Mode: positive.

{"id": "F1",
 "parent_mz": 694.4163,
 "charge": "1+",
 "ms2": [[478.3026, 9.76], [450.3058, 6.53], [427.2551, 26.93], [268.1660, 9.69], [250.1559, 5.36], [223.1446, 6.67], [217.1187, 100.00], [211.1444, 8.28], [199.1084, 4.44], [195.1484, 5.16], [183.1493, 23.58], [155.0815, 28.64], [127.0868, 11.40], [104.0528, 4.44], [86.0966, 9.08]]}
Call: Best ion formula, uncertain: C33H56N7O9+. Estimated probability 0.63. Retention 163 s.
Assigned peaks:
  86.0966 = C5H12N+
  127.0868 = C6H11N2O+
  155.0815 = C7H11N2O2+
  183.1493 = C10H19N2O+
  199.1084 = C9H15N2O3+
  211.1444 = C11H19N2O2+
  217.1187 = C9H17N2O4+
  223.1446 = C12H19N2O2+
  250.1559 = C13H20N3O2+
  268.1660 = C13H22N3O3+
  427.2551 = C20H35N4O6+

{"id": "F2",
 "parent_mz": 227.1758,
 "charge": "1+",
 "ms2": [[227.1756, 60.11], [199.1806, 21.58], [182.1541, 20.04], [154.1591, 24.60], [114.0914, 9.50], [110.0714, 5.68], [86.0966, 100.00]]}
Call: [M+H]+ of C12H22N2O2; a weak lead is Cyclo(L-leucyl-leucyl), CC(C)CC1NC(=O)C(CC(C)C)NC1=O or something close to it. Class: Carboxylic acids and derivatives. Estimated probability 0.50. Retention 175 s.
Possible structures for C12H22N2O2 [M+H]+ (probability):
  Cyclo(L-leucyl-leucyl), CC(C)CC1NC(=O)C(CC(C)C)NC1=O 50%
  Cyclo-(Leu-Ile), CCC(C)C1N=C(O)C(CC(C)C)N=C1O 4%
  not listed 46%
Assigned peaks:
  86.0966 = C5H12N+
  114.0914 = C6H12NO+
  154.1591 = C10H20N+
  182.1541 = C11H20NO+
  199.1806 = C11H23N2O+
  227.1756 = C12H23N2O2+ precursor

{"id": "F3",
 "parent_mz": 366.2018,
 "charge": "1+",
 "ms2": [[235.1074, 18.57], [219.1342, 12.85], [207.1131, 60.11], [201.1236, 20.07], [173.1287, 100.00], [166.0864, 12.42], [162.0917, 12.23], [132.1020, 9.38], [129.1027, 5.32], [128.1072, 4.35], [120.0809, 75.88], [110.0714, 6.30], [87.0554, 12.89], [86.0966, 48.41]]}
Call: [M+H]+ of C18H27N3O5; a weak lead is Ser-Leu-Phe, CC(C)CC(NC(=O)C(N)CO)C(=O)NC(Cc1ccccc1)C(=O)O or something close to it. Class: Polypeptides. Estimated probability 0.52. Retention 160 s.
Possible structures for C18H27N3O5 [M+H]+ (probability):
  Ser-Leu-Phe, CC(C)CC(NC(=O)C(N)CO)C(=O)NC(Cc1ccccc1)C(=O)O 26%
  Ser-Ile-Phe, CCC(C)C(NC(=O)C(N)CO)C(=O)NC(Cc1ccccc1)C(=O)O 7%
  not listed 67%
Assigned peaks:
  86.0966 = C5H12N+
  87.0554 = C3H7N2O+
  110.0714 = C5H8N3+
  120.0809 = C8H10N+
  128.1072 = C7H14NO+
  129.1027 = C6H13N2O+
  132.1020 = C6H14NO2+
  162.0917 = C10H12NO+
  166.0864 = C9H12NO2+
  173.1287 = C8H17N2O2+
  201.1236 = C9H17N2O3+
  207.1131 = C11H15N2O2+
  219.1342 = C9H19N2O4+
  235.1074 = C12H15N2O3+

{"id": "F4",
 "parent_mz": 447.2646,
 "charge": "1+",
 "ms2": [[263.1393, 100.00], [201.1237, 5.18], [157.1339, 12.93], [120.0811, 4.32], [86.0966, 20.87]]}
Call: Tentative formulas, best first: C28H35N2O3+, score 0.57. Top candidate: [M+H]+ of C28H34N2O3. Assuming C28H35N2O3+: fragment formulas: 263.1393 C14H19N2O3+, 201.1237 C9H17N2O3+, 157.1339 C8H17N2O+, 120.0811 C8H10N+, 86.0966 C5H12N+. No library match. Retention 173 s.

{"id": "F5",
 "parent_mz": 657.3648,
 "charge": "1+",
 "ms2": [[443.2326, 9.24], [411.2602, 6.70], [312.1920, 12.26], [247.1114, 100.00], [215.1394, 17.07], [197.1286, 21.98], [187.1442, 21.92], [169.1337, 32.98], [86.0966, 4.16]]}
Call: Likely formula C30H52N6O8S ([M+H]+, ion C30H53N6O8S+). Estimated probability 0.74. Retention 167 s.
Assigned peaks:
  86.0966 = C5H12N+
  169.1337 = C9H17N2O+
  187.1442 = C9H19N2O2+
  197.1286 = C10H17N2O2+
  215.1394 = C10H19N2O3+
  312.1920 = C15H26N3O4+
  411.2602 = C20H35N4O5+
  443.2326 = C20H35N4O5S+

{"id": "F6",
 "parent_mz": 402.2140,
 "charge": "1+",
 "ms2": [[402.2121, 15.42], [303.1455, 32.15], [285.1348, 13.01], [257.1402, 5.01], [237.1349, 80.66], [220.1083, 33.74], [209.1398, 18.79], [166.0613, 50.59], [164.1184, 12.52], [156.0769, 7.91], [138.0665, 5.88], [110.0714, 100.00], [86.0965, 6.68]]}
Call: Likely CC(C)C(N)C(=O)NC(Cc1cnc[nH]1)C(=O)NC(Cc1ccccc1)C(=O)O or a close isomer (C20H27N5O4, [M+H]+). Class: Polypeptides. Estimated probability 0.74. Retention 162 s.
Possible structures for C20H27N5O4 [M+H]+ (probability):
  CC(C)C(N)C(=O)NC(Cc1cnc[nH]1)C(=O)NC(Cc1ccccc1)C(=O)O 74%
  not listed 26%
Assigned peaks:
  86.0965 = C5H12N+
  110.0714 = C5H8N3+
  138.0665 = C6H8N3O+
  156.0769 = C6H10N3O2+
  164.1184 = C9H14N3+
  166.0613 = C7H8N3O2+
  209.1398 = C10H17N4O+
  220.1083 = C11H14N3O2+
  237.1349 = C11H17N4O2+
  257.1402 = C14H17N4O+
  285.1348 = C15H17N4O2+
  303.1455 = C15H19N4O3+
  402.2121 = C20H28N5O4+ precursor

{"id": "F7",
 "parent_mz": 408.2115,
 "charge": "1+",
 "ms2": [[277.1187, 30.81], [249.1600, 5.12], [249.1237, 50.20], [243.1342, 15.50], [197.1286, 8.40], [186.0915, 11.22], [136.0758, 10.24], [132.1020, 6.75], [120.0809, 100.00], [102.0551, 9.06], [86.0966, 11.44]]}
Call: Likely formula C20H29N3O6 ([M+H]+, ion C20H30N3O6+). Class: Polypeptides. Estimated probability 1.00. Retention 167 s.
Possible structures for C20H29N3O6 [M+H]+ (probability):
  Phe-Glu-Leu, CC(C)CC(NC(=O)C(CCC(=O)O)NC(=O)C(N)Cc1ccccc1)C(=O)O 30%
  Phe-Glu-Ile, CCC(C)C(NC(=O)C(CCC(=O)O)NC(=O)C(N)Cc1ccccc1)C(=O)O 14%
  not listed 56%
Assigned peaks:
  86.0966 = C5H12N+
  102.0551 = C4H8NO2+
  120.0809 = C8H10N+
  132.1020 = C6H14NO2+
  136.0758 = C8H10NO+
  186.0915 = C12H12NO+
  197.1286 = C10H17N2O2+
  243.1342 = C11H19N2O4+
  249.1237 = C13H17N2O3+
  249.1600 = C14H21N2O2+
  277.1187 = C14H17N2O4+

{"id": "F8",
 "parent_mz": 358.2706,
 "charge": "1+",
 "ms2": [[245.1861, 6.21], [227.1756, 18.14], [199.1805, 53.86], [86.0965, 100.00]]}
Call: Likely formula C18H35N3O4 ([M+H]+, ion C18H36N3O4+). Estimated probability 0.99. Retention 160 s.
Possible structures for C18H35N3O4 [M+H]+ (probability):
  Leu-leu-leu, CC(C)CC(N)C(=O)NC(CC(C)C)C(=O)NC(CC(C)C)C(=O)O 15%
  Ile-Ile-Ile, CCC(C)C(N)C(=O)NC(C(=O)NC(C(=O)O)C(C)CC)C(C)CC 4%
  not listed 81%
Assigned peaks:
  86.0965 = C5H12N+
  199.1805 = C11H23N2O+
  227.1756 = C12H23N2O2+
  245.1861 = C12H25N2O3+

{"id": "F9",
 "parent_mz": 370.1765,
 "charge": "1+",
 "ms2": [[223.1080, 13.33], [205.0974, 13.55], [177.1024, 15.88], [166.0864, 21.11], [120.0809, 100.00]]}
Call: Likely Phe-Gly-Phe, NC(Cc1ccccc1)C(=O)NCC(=O)NC(Cc1ccccc1)C(=O)O or a close isomer (C20H23N3O4, [M+H]+). Estimated probability 0.77. Retention 169 s.
Possible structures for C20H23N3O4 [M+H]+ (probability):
  Phe-Gly-Phe, NC(Cc1ccccc1)C(=O)NCC(=O)NC(Cc1ccccc1)C(=O)O 77%
  not listed 23%
Assigned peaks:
  120.0809 = C8H10N+
  166.0864 = C9H12NO2+
  177.1024 = C10H13N2O+
  205.0974 = C11H13N2O2+
  223.1080 = C11H15N2O3+

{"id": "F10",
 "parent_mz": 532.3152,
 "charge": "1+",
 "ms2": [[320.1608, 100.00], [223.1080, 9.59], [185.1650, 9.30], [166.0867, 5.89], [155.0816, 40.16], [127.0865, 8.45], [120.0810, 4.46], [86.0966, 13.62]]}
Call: Likely formula C27H41N5O6 ([M+H]+, ion C27H42N5O6+). Class: Polypeptides. Estimated probability 0.84. Retention 170 s.
Assigned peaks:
  86.0966 = C5H12N+
  120.0810 = C8H10N+
  127.0865 = C6H11N2O+
  155.0816 = C7H11N2O2+
  166.0867 = C9H12NO2+
  185.1650 = C10H21N2O+
  223.1080 = C11H15N2O3+
  320.1608 = C16H22N3O4+

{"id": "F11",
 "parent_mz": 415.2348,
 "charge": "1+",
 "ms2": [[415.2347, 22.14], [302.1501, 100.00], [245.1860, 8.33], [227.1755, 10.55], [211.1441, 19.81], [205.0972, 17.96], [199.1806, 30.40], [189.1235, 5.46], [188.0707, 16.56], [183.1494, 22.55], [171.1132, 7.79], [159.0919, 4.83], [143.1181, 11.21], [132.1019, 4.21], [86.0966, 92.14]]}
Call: [M+H]+ of C22H30N4O4; a weak lead is CC(C)CC(N)C(=O)N1CCCC1C(=O)NC(Cc1c[nH]c2ccccc12)C(=O)O or something close to it. Class: Carboxylic acids and derivatives. Estimated probability 0.52. Retention 172 s.
Possible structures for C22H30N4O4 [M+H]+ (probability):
  CC(C)CC(N)C(=O)N1CCCC1C(=O)NC(Cc1c[nH]c2ccccc12)C(=O)O 25%
  CCC(C)C(N)C(=O)N1CCCC1C(=O)NC(Cc1c[nH]c2ccccc12)C(=O)O 18%
  not listed 57%
Assigned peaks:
  86.0966 = C5H12N+
  132.1019 = C6H14NO2+
  143.1181 = C7H15N2O+
  159.0919 = C10H11N2+
  171.1132 = C8H15N2O2+
  183.1494 = C10H19N2O+
  188.0707 = C11H10NO2+
  189.1235 = C8H17N2O3+
  199.1806 = C11H23N2O+
  205.0972 = C11H13N2O2+
  211.1441 = C11H19N2O2+
  227.1755 = C12H23N2O2+
  245.1860 = C12H25N2O3+
  302.1501 = C16H20N3O3+
  415.2347 = C22H31N4O4+ precursor

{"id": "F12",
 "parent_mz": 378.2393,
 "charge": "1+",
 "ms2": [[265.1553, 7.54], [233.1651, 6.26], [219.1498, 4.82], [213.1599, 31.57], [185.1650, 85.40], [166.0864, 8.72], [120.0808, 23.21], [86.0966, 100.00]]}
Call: [M+H]+ of C20H31N3O4; a weak lead is Ile-Val-Phe, CCC(C)C(N)C(=O)NC(C(=O)NC(Cc1ccccc1)C(=O)O)C(C)C or something close to it. Class: Polypeptides. Estimated probability 0.52. Retention 164 s.
Possible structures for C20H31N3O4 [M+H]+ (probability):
  Ile-Val-Phe, CCC(C)C(N)C(=O)NC(C(=O)NC(Cc1ccccc1)C(=O)O)C(C)C 13%
  Leu-Val-Phe, CC(C)CC(N)C(=O)NC(C(=O)NC(Cc1ccccc1)C(=O)O)C(C)C 10%
  Val-Leu-Phe, CC(C)CC(NC(=O)C(N)C(C)C)C(=O)NC(Cc1ccccc1)C(=O)O 7%
  Val-Ile-Phe, CCC(C)C(NC(=O)C(N)C(C)C)C(=O)NC(Cc1ccccc1)C(=O)O 6%
  not listed 64%
Assigned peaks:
  86.0966 = C5H12N+
  120.0808 = C8H10N+
  166.0864 = C9H12NO2+
  185.1650 = C10H21N2O+
  213.1599 = C11H21N2O2+
  219.1498 = C13H19N2O+
  233.1651 = C14H21N2O+
  265.1553 = C14H21N2O3+

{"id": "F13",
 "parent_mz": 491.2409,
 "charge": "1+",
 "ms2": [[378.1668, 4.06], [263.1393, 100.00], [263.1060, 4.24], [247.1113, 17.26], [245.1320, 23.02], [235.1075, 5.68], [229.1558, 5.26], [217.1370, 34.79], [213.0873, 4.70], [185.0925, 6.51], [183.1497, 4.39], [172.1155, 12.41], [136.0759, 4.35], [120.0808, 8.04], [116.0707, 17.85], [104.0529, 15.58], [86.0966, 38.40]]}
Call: By mass alone: 120.0808 C8H10N+, 116.0707 C5H10NO2+, 86.0966 C5H12N+. Formula: undetermined. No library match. Retention 159 s.

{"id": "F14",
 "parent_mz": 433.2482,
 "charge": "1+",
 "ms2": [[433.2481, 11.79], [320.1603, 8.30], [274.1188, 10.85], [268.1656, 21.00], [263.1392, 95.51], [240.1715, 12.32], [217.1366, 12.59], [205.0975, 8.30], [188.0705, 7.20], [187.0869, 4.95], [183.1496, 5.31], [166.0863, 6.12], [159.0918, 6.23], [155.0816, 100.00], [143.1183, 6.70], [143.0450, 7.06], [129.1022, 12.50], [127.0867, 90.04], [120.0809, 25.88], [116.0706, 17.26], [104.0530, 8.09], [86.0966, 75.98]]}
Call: By mass alone: 159.0918 C10H11N2+, 143.1183 C7H15N2O+, 143.0450 C5H7N2O3+, 127.0867 C6H11N2O+, 120.0809 C8H10N+, 116.0706 C5H10NO2+, 86.0966 C5H12N+. Tentative formulas, best first: C27H33N2O3+, score 0.09. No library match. Retention 166 s.

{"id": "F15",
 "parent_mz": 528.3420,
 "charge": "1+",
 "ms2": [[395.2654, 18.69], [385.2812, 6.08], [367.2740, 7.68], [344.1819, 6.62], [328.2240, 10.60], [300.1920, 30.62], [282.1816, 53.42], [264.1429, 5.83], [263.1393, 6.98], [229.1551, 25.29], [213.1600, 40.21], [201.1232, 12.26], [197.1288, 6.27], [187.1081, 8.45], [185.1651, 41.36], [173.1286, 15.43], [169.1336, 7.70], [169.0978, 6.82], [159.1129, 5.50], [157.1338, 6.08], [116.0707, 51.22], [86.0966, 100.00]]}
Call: By mass alone: 157.1338 C8H17N2O+, 116.0707 C5H10NO2+, 86.0966 C5H12N+. Formula: undetermined. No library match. Retention 158 s.

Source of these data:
Organism or sample type: Bacillus subtilis
Mass spectrometer: Q Exactive
Project: Bacillus-Fungus interaction IV
